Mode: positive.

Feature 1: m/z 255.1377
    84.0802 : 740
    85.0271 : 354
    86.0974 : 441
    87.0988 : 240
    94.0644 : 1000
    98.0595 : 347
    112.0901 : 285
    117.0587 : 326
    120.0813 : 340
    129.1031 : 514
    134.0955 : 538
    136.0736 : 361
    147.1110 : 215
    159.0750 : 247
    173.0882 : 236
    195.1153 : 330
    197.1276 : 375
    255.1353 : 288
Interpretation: Mass differences fit C2H4O2 to 195.1153. By mass alone: 120.0813 C8H10N+, 86.0974 C5H12N+, 84.0802 C5H10N+. Retention 1.6 min.

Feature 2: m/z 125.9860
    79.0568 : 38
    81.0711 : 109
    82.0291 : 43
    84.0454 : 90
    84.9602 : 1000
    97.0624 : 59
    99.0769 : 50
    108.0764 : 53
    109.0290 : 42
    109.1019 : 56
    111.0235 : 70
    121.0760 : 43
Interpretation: Reads as inorganic or metal-containing ion. Retention 1.5 min.

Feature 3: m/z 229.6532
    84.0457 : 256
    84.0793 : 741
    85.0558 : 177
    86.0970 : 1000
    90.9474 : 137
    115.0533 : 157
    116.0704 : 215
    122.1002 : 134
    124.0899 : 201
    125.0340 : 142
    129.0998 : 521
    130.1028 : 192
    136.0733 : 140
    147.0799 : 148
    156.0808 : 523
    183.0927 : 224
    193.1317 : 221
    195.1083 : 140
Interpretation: Not annotated. Retention 1.6 min.

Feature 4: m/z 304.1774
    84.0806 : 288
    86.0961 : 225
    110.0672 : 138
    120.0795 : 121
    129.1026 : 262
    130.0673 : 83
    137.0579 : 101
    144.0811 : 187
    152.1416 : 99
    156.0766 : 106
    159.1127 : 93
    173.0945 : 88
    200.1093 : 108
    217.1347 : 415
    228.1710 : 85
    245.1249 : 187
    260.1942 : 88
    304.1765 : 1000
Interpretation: Composition C15H22N5O2+; not identified further. This scan alone may not settle the call. Retention 1.6 min.

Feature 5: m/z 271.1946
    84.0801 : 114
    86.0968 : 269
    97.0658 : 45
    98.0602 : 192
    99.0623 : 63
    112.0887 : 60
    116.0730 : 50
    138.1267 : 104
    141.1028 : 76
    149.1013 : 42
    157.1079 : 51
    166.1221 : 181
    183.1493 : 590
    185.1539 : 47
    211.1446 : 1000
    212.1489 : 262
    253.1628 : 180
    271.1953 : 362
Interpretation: By mass alone: 86.0968 C5H12N+, 84.0801 C5H10N+. Retention 1.6 min.

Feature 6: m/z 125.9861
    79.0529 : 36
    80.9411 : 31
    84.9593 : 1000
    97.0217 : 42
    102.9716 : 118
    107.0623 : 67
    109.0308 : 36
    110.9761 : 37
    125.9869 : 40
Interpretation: Likely calcium adduct ion: CaC3H4NO2+. Retention 1.5 min.

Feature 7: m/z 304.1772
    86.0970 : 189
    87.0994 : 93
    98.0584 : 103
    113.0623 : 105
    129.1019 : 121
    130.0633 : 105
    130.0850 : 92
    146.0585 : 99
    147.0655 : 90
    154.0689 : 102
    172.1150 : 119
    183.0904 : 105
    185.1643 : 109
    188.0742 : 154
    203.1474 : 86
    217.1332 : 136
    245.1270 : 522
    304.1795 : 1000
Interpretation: Composition C15H22N5O2+; not identified further. This scan alone may not settle the call. Retention 1.6 min.

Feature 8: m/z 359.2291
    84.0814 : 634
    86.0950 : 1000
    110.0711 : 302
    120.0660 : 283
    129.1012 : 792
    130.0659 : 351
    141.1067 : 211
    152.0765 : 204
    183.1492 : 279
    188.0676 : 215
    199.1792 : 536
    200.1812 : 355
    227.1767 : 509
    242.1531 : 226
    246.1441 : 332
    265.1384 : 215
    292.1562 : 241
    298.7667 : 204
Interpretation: Composition C16H31N4O5+; not identified further. This scan alone may not settle the call. Retention 1.6 min.

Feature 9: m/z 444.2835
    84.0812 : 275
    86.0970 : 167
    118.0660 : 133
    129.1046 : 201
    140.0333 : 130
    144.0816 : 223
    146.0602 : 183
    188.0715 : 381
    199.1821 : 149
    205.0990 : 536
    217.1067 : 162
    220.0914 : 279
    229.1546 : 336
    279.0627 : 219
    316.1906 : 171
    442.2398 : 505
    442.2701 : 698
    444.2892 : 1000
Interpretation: By mass alone: 144.0816 C10H10N+, 118.0660 C8H8N+, 86.0970 C5H12N+, 84.0812 C5H10N+. Retention 1.5 min.

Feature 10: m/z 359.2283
    86.0966 : 1000 C5H12N+
    112.0879 : 161 C5H10N3+
    129.1035 : 204 C6H13N2O+
    131.0856 : 130 C10H11+
    133.0610 : 230 C4H9N2O3+
    146.0603 : 117 C9H8NO+
    147.0729 : 158
    147.1120 : 263 C6H15N2O2+
    197.1277 : 210 C10H17N2O2+ (loss of C6H14N2O3)
    199.1799 : 739 C11H23N2O+ (loss of C5H8N2O4)
    213.1547 : 165
    227.1741 : 263
    244.1257 : 195
    246.1476 : 391
    261.1454 : 115 C11H21N2O5+ (loss of C5H10N2)
    286.1812 : 136
    357.2084 : 163
    357.2264 : 146
Interpretation: Ion formula probably C16H31N4O5+. Retention 1.7 min.
Possible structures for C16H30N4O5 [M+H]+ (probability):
- 15% Ile-Leu-Asn, CCC(C)C(N)C(=O)NC(CC(C)C)C(=O)NC(CC(N)=O)C(=O)O
- 7% Ile-Ile-Asn, CCC(C)C(N)C(=O)NC(C(=O)NC(CC(N)=O)C(=O)O)C(C)CC
- 4% Leu-Ile-Asn, CCC(C)C(NC(=O)C(N)CC(C)C)C(=O)NC(CC(N)=O)C(=O)O
- 74% something else

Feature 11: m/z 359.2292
    84.0803 : 385 C5H10N+
    86.0960 : 1000 C5H12N+
    98.0580 : 201
    110.0722 : 365 C5H8N3+
    120.0801 : 411 C8H10N+
    123.0624 : 187
    129.1019 : 706 C6H13N2O+
    130.0651 : 207 C9H8N+
    133.0589 : 341
    157.0902 : 184
    159.0798 : 187 C11H11O+
    189.1123 : 197 C9H17O4+ (loss of C7H14N4O)
    199.1833 : 752
    227.1751 : 525 C12H23N2O2+ (loss of C4H8N2O3)
    246.1429 : 314
    330.1790 : 201
    334.1902 : 187
    357.1793 : 191
Interpretation: Ion formula probably C16H31N4O5+. Retention 1.6 min.
Possible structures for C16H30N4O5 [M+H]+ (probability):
- 14% Ile-Leu-Asn, CCC(C)C(N)C(=O)NC(CC(C)C)C(=O)NC(CC(N)=O)C(=O)O
- 8% Leu-Ile-Asn, CCC(C)C(NC(=O)C(N)CC(C)C)C(=O)NC(CC(N)=O)C(=O)O
- 8% Ile-Ile-Asn, CCC(C)C(N)C(=O)NC(C(=O)NC(CC(N)=O)C(=O)O)C(C)CC
- 4% Leu-Leu-Asn, CC(C)CC(N)C(=O)NC(CC(C)C)C(=O)NC(CC(N)=O)C(=O)O
- 66% something else

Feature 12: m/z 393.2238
    86.0974 : 309 C5H12N+
    110.0703 : 130
    118.0638 : 263
    120.0799 : 294
    146.0610 : 491 C9H8NO+
    147.0744 : 136
    149.0250 : 132
    159.0910 : 274 C10H11N2+
    188.0692 : 810
    205.0978 : 576 C11H13N2O2+ (loss of C6H20O6)
    216.1207 : 169
    230.1389 : 215 C11H20NO4+ (loss of C6H13NO4)
    231.1714 : 244 C11H23N2O3+ (loss of C6H10O5)
    309.1828 : 1000 C16H25N2O4+ (loss of CH8O4)
    357.2035 : 666 C17H29N2O6+ (loss of 2 H2O)
    358.1910 : 156
    375.2072 : 202
    391.2328 : 163
Interpretation: Ion formula probably C17H33N2O8+. This scan alone may not settle the call. Retention 1.6 min.

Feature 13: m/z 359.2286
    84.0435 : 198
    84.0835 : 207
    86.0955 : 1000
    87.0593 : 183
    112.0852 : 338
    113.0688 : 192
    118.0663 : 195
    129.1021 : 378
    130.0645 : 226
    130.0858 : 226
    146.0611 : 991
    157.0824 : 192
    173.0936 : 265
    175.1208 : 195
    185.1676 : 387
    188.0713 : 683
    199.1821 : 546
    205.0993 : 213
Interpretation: Composition C16H31N4O5+; not identified further. This scan alone may not settle the call. Retention 1.6 min.

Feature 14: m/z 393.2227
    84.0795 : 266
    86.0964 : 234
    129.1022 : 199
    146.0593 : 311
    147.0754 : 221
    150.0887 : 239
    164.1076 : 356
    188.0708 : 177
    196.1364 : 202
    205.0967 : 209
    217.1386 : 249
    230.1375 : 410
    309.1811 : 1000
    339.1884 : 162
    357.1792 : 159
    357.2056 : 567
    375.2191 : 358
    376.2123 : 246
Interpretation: Ion formula probably C17H33N2O8+. This scan alone may not settle the call. Retention 1.6 min.

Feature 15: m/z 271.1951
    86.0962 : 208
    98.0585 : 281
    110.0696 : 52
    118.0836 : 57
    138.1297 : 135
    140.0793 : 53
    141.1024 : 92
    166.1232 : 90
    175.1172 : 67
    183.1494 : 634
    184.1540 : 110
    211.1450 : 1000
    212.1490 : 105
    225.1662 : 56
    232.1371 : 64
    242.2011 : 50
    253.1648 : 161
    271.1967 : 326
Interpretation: By mass alone: 86.0962 C5H12N+. Retention 1.5 min.

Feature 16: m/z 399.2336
    84.0445 : 80 C4H6NO+
    84.0809 : 132 C5H10N+
    110.0704 : 82
    112.0879 : 105 C5H10N3+
    118.0627 : 247
    132.0801 : 95 C9H10N+
    143.0720 : 89
    146.0604 : 657 C9H8NO+
    147.0618 : 137
    159.0946 : 123
    170.0641 : 102
    188.0708 : 1000 C11H10NO2+
    189.0766 : 195
    197.1261 : 103 C5H17N4O4+
    205.0974 : 708 C11H13N2O2+ (loss of C6H18N4O3)
    206.1020 : 100
    230.1112 : 96
    399.2350 : 814 precursor
Interpretation: [M+H]+ of C17H30N6O5; a weak lead is Pyroglutamylisoleucylarginine, CCC(C)C(NC(=O)C1CCC(=O)N1)C(=O)NC(CCCN=C(N)N)C(=O)O or something close to it. Retention 1.5 min.

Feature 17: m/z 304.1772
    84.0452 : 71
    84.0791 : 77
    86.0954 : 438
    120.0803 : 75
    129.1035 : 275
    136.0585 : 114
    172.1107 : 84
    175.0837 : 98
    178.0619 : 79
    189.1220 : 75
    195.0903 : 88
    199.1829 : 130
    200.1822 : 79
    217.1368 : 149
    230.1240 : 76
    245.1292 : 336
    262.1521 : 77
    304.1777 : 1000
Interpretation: Composition C15H22N5O2+; not identified further. This scan alone may not settle the call. Retention 1.6 min.

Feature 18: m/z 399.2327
    84.0804 : 126 C5H10N+
    86.0976 : 169
    110.0707 : 63 C5H8N3+
    115.0537 : 58 C9H7+
    118.0652 : 213 C8H8N+
    129.0671 : 102 C5H9N2O2+
    129.1035 : 104 C6H13N2O+
    130.0645 : 54 C9H8N+
    146.0604 : 462 C9H8NO+
    158.0938 : 109
    187.0748 : 60 C12H11O2+
    188.0709 : 689 C11H10NO2+
    189.0752 : 100
    197.1215 : 108 C14H15N+•
    205.0952 : 301
    279.0675 : 66
    397.7090 : 55
    399.2366 : 1000 precursor
Interpretation: [M+H]+ of C17H30N6O5; a weak lead is Pyroglutamylisoleucylarginine, CCC(C)C(NC(=O)C1CCC(=O)N1)C(=O)NC(CCCN=C(N)N)C(=O)O or something close to it. Retention 1.6 min.

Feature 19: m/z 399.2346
    110.0740 : 78
    112.0858 : 102
    118.0655 : 199 C8H8N+
    130.0948 : 92
    143.0721 : 81
    144.0799 : 75
    146.0598 : 351 C9H8NO+
    147.0619 : 93
    158.0917 : 129
    170.0593 : 107
    175.1236 : 103 C11H15N2+
    188.0704 : 1000 C11H10NO2+
    189.0719 : 98
    205.0977 : 500 C11H13N2O2+ (loss of C6H18N4O3)
    206.1004 : 141
    217.1228 : 146
    230.1117 : 73
    399.2335 : 699 precursor
Interpretation: [M+H]+ of C17H30N6O5; a weak lead is Pyroglutamylisoleucylarginine, CCC(C)C(NC(=O)C1CCC(=O)N1)C(=O)NC(CCCN=C(N)N)C(=O)O or something close to it. Retention 1.5 min.

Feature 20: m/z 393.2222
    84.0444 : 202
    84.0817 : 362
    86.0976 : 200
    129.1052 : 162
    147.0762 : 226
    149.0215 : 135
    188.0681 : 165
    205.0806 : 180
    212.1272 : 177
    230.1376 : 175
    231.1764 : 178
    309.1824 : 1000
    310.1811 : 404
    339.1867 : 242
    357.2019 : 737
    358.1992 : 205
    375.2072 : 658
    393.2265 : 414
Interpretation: Ion formula probably C17H33N2O8+. This scan alone may not settle the call. Retention 1.7 min.

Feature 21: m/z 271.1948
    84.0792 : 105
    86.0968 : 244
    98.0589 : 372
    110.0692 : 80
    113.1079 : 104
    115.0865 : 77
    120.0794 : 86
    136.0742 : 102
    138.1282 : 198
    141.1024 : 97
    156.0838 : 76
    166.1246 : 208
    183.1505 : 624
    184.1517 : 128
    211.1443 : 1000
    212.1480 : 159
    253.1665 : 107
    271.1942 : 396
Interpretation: By mass alone: 138.1282 C9H16N+, 113.1079 C6H13N2+, 86.0968 C5H12N+. Retention 1.6 min.

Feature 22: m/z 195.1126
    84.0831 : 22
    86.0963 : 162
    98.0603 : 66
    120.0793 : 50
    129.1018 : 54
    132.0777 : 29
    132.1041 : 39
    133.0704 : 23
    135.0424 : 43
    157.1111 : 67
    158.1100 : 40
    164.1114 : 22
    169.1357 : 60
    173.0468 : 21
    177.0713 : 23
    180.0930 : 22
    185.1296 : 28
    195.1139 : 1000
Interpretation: Composition C10H15N2O2+; not identified further. This scan alone may not settle the call. Retention 1.5 min.

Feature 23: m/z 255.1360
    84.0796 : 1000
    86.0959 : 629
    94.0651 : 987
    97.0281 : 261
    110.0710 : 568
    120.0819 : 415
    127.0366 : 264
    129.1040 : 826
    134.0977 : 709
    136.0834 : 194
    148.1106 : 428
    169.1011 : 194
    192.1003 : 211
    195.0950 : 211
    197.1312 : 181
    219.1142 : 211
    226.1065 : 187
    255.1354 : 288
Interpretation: Ion formula probably C12H19N2O4+. This scan alone may not settle the call. Retention 1.6 min.

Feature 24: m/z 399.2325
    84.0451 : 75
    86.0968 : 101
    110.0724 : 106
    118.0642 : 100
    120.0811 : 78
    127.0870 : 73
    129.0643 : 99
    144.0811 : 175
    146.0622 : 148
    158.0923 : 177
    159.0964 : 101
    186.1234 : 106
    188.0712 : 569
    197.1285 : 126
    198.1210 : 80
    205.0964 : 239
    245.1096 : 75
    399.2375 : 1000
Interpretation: By mass alone: 158.0923 C6H12N3O2+, 144.0811 C10H10N+, 120.0811 C8H10N+, 86.0968 C5H12N+, 84.0451 C4H6NO+. Retention 1.6 min.

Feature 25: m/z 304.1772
    81.0328 : 90 C5H5O+
    84.0804 : 424 C5H10N+
    86.0957 : 472 C5H12N+
    98.0587 : 88
    105.0683 : 122
    110.0711 : 91 C5H8N3+ (loss of C10H14N2O2)
    120.0811 : 171 C8H10N+ (loss of C7H12N4O2)
    129.1023 : 385 C6H13N2O+ (loss of C9H9N3O)
    130.1034 : 92
    136.0742 : 106 C6H8N4+•
    145.0949 : 93
    146.0608 : 99 C9H8NO+ (loss of C6H14N4O)
    185.1646 : 128
    200.1120 : 97
    217.1296 : 184
    223.1543 : 89
    245.1266 : 353 C12H15N5O+•
    304.1773 : 1000 precursor
Interpretation: [M+H]+ of C15H21N5O2; a weak lead is N=C(N)NCCCC1NC(=O)C(Cc2ccccc2)NC1=O or something close to it. Likely class: Carboxylic acids and derivatives. This scan alone may not settle the call. Retention 1.6 min.
Possible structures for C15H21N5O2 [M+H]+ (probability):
- 68% N=C(N)NCCCC1NC(=O)C(Cc2ccccc2)NC1=O
- 32% something else

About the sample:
Species: Eggerthella lenta
Mass spectrometer: maXis
Preparation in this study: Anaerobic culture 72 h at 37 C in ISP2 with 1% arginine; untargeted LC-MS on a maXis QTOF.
Sample: method: maXis; setting: anaerobic, 37 C; medium: ISP2 with 1% arginine; strain: 1356FAA; time: 72 h
Title: UCSF E lenta cultures of 30 isolates
